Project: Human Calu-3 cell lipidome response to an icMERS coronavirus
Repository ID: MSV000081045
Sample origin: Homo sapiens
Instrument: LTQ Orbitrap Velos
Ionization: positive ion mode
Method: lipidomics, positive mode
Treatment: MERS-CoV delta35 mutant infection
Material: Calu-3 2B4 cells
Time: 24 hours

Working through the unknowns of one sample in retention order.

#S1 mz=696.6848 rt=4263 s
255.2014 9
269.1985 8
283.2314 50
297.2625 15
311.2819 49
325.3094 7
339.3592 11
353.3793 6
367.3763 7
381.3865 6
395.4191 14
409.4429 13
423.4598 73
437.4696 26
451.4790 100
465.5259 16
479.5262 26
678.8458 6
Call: Tentative composition C44H90NO4+. This scan alone may not settle the call.

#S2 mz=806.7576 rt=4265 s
184.0242 3
267.2974 3
507.5986 33
509.5998 38
521.5991 11
523.6972 2
533.5927 32
535.6188 100 C38H79+
537.6182 4
547.5624 11
549.6783 8
561.6210 57
563.6593 15
589.6951 6
748.8696 4
787.9189 7
789.0024 10
789.8794 39
Call: Tentative composition C51H100NO5+. Confidence 0.80.

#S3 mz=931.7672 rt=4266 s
577.6243 7
579.6445 5 C40H83O+
599.5985 45 C38H79O4+
601.5970 23
602.5829 11
625.6145 11 C40H81O4+
627.6235 25
646.6140 12
647.5971 69
648.6158 6
649.5925 74
653.7034 7
674.6718 11
675.6134 100
676.5564 9
677.6153 5
913.8999 17
914.8892 7
Call: Tentative composition C59H104NaO6+. Class: Glycerolipids. This scan alone may not settle the call. Confidence 0.88.
